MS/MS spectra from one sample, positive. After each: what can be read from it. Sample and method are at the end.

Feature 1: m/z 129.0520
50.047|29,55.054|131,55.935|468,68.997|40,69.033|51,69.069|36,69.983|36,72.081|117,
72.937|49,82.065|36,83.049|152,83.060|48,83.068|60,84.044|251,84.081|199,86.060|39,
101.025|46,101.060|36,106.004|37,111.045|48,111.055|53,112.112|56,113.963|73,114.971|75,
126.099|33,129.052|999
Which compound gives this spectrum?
Fragments with one fitting formula: 84.044 C4H6NO+, 83.060 C4H7N2+. Often a marker: 84.044 (glutamate or glutamine fragment); isomers are possible. No confident formula. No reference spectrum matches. Eluted at 64 s.

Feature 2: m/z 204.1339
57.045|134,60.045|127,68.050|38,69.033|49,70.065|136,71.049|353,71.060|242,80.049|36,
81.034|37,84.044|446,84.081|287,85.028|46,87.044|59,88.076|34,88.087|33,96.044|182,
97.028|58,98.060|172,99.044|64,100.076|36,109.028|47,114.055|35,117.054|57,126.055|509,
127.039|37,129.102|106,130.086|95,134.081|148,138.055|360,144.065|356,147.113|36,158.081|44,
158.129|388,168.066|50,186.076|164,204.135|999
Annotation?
Likely formula C8H17N3O3 ([M+H]+, ion C8H18N3O3+). Eluted at 66 s.
Chance of each structure for C8H17N3O3 [M+H]+: CN=C(NC)NCCCC(O)C(=O)O (in silico) 0.15; something else 0.85
Annotated peaks: 204.135 C8H18N3O3+ (precursor); 158.129 C7H16N3O+ (CH2O2 lost); 158.081 C7H12NO3+ (CH6N2 lost); 147.113 C6H15N2O2+ (C2H3NO lost); 144.065 C6H10NO3+ (C2H8N2 lost); 134.081 C5H12NO3+ (C3H6N2 lost); 130.086 C6H12NO2+ (C2H6N2O lost); 129.102 C6H13N2O+ (C2H5NO2 lost); 126.055 C6H8NO2+ (C2H10N2O lost); 117.054 C5H9O3+ (C3H9N3 lost); 114.055 C5H8NO2+ (C3H10N2O lost); 109.028 C6H5O2+ (C2H13N3O lost); 100.076 C5H10NO+; 99.044 C5H7O2+; 98.060 C5H8NO+; 97.028 C5H5O2+; 96.044 C5H6NO+; 88.087 C3H10N3+; 88.076 C4H10NO+; 87.044 C4H7O2+; 85.028 C4H5O2+; 84.081 C5H10N+; 84.044 C4H6NO+; 81.034 C5H5O+; 80.049 C5H6N+; 71.060 C3H7N2+; 71.049 C4H7O+; 70.065 C4H8N+; 69.033 C4H5O+; 68.050 C4H6N+; 60.045 C2H6NO+; 57.045 C2H5N2+

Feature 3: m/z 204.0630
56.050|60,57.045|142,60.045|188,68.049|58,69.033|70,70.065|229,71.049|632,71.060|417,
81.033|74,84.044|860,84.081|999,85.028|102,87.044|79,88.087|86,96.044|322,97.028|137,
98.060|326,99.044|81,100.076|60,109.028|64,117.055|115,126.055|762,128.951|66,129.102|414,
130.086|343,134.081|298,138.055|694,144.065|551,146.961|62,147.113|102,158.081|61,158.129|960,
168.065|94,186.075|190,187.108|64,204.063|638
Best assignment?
[M+Na]+ of C9H11NO3, probably Tyrosine, NC(Cc1ccc(O)cc1)C(=O)O. Class: Carboxylic acids and derivatives. This ion alone may not settle the call. Eluted at 64 s.
Annotated peaks: 204.063 C9H11NNaO3+ (precursor); 168.065 C8H10NO3+ (CHNa lost); 144.065 C6H10NO3+ (C3HNa lost); 138.055 C7H8NO2+ (C2H3NaO lost); 126.055 C6H8NO2+ (C3H3NaO lost); 117.055 C5H9O3+ (C4H2NNa lost); 109.028 C6H5O2+ (C3H6NNaO lost); 100.076 C5H10NO+; 99.044 C5H7O2+; 98.060 C5H8NO+; 97.028 C5H5O2+; 96.044 C5H6NO+; 87.044 C4H7O2+; 85.028 C4H5O2+; 84.081 C5H10N+; 84.044 C4H6NO+; 81.033 C5H5O+; 71.049 C4H7O+; 70.065 C4H8N+; 69.033 C4H5O+; 68.049 C4H6N+; 60.045 C2H6NO+; 56.050 C3H6N+

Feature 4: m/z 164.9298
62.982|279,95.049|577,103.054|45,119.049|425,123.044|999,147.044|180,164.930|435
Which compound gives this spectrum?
No confident formula. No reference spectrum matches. Eluted at 64 s.

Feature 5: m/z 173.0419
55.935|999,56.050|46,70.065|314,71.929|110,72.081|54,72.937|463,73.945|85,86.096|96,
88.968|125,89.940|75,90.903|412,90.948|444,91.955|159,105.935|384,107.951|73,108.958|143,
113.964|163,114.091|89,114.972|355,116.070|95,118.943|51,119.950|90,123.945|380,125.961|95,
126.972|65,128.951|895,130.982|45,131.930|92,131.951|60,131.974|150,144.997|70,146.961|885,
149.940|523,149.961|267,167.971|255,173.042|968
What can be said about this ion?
No confident formula. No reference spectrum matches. Eluted at 65 s.

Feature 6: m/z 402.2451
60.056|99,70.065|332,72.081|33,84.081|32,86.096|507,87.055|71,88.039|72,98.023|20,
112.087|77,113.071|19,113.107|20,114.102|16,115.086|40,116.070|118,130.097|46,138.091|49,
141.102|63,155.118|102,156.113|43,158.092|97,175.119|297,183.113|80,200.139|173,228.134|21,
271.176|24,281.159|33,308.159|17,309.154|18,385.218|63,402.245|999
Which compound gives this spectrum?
Likely formula C16H31N7O5 ([M+H]+, ion C16H32N7O5+). Class: Polypeptides. Eluted at 67 s.
Chance of each structure for C16H31N7O5 [M+H]+: Asn-Leu-Arg, CC(C)CC(NC(=O)C(N)CC(N)=O)C(=O)NC(CCCN=C(N)N)C(=O)O 0.10; asparagylisoleucylarginine, CCC(C)C(NC(=O)C(N)CC(N)=O)C(=O)NC(CCCN=C(N)N)C(=O)O 0.07; something else 0.83
Annotated peaks: 402.245 C16H32N7O5+ (precursor); 385.218 C16H29N6O5+ (NH3 lost); 281.159 C13H21N4O3+; 271.176 C12H23N4O3+; 228.134 C10H18N3O3+; 200.139 C9H18N3O2+; 183.113 C9H15N2O2+; 175.119 C6H15N4O2+; 158.092 C6H12N3O2+; 156.113 C7H14N3O+; 155.118 C8H15N2O+; 141.102 C7H13N2O+; 138.091 C8H12NO+; 130.097 C5H12N3O+; 116.070 C5H10NO2+; 115.086 C5H11N2O+; 112.087 C5H10N3+; 88.039 C3H6NO2+; 87.055 C3H7N2O+; 86.096 C5H12N+; 84.081 C5H10N+; 72.081 C4H10N+; 70.065 C4H8N+

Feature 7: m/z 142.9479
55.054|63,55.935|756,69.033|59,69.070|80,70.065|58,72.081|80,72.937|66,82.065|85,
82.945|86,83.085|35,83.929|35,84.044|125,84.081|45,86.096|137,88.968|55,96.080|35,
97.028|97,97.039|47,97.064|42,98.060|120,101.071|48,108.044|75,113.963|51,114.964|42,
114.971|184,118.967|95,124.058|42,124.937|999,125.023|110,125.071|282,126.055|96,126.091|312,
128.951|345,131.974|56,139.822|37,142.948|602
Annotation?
Precursor loses H2O to 124.937. No confident formula. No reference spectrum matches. Eluted at 64 s.

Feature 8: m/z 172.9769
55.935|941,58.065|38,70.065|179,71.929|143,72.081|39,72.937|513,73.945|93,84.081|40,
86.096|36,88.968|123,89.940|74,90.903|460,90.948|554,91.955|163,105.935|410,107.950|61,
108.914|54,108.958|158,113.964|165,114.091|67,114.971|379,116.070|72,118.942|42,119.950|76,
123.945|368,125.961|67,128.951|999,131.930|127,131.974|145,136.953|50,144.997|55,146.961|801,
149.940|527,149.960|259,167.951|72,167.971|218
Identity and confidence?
Reads as inorganic or metal-containing ion. Eluted at 63 s.

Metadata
Organism or sample type: Mus musculus
MS platform: Q Exactive
Material: feces
Extract: 70% methanol
Genotype: wild type
Data set: BAAT knockout mouse metabolome
MassIVE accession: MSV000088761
